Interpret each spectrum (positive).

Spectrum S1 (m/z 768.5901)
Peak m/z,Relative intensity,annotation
81.0699,45,C6H9+
95.0853,66,C7H11+
97.1013,48,C7H13+
119.0851,62,C9H11+
184.0732,999,C5H15NO4P+
374.3610,38,
547.2568,42,
627.5344,812,C41H71O4+
628.5392,141,
665.8312,40,
Call: Tentative composition C44H83NO7P+. The spectrum may be mixed. Retention 13.7 min. Energy setting: 30.

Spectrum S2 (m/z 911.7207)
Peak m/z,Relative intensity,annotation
103.8195,411,
159.0432,426,C10H7O2+
160.6664,411,
184.0734,999,C5H15NO4P+
802.0554,462,
Call: Likely the lipid PC 44:4 (C52H96NO8P, [M+NH4]+). Estimated probability 0.72. Retention 13.7 min. Energy setting: 30.

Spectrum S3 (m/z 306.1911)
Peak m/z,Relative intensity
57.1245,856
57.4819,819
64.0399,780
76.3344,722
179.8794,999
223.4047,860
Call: Tentative composition C14H28NO6+. This scan alone may not settle the call. Much of the strong signal is not assigned to this ion. Retention 13.7 min. Energy setting: 30.

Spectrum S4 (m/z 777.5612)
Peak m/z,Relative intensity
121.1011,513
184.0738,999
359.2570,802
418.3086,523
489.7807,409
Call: The ion is C45H79NO7P+. Class: Glycerophospholipids. What was isolated is the M+1 isotope of that ion. Estimated probability 0.95. Retention 13.7 min. Energy setting: 30.

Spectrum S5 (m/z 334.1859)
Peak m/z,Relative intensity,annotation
69.0697,369,C5H9+
97.0646,999,C6H9O+
101.0593,646,C5H9O2+
113.0592,580,C6H9O2+
144.1086,400,
149.0591,362,C9H9O2+
220.9900,376,
Call: Tentative composition C15H28NO7+. Estimated probability 0.65. Retention 13.7 min. Energy setting: 30.

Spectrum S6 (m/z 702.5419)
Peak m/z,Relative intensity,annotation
81.8988,289,
85.1011,641,C6H13+
87.0440,270,C4H7O2+
89.0593,479,
133.0862,617,
146.0697,292,
154.2019,297,
561.5233,999,C37H69O3+
Call: Tentative composition C39H77NO7P+. Class: Glycerophospholipids. Estimated probability 0.71. Retention 13.7 min. Energy setting: 30.

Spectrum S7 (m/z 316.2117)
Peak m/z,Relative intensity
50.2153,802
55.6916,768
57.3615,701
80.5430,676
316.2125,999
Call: Tentative composition C16H30NO5+. This scan alone may not settle the call. Much of the strong signal is not assigned to this ion. The spectrum may be mixed. Retention 13.7 min. Energy setting: 30.

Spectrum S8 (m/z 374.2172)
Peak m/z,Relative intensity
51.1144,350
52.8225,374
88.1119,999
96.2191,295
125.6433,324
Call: Tentative composition C18H32NO7+. This scan alone may not settle the call. Much of the strong signal is not assigned to this ion. The spectrum may be mixed. Retention 13.7 min. Energy setting: 30.

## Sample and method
Source: Caenorhabditis elegans
Mass spectrometer: Thermo Orbitrap ID-X Tribrid
Study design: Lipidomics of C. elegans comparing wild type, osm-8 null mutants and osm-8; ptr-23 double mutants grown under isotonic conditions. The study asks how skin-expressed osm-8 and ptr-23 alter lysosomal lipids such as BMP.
Material: whole worms (day 1 adults)
Genotype: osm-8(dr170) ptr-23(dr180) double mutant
Medium: NGM plates with OP50, 51 mM NaCl
Method: positive mode lipidomics, C18
Time: day 1 adult
Study: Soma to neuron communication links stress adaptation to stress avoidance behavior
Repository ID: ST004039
